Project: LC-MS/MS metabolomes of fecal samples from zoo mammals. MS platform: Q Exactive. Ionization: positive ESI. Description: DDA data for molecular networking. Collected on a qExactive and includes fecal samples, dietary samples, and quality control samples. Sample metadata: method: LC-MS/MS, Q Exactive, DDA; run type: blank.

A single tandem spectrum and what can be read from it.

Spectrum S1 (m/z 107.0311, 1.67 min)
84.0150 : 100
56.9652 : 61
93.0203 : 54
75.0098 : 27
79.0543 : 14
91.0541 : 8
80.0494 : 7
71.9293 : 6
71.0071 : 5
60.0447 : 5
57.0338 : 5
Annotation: No formula scored well. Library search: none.
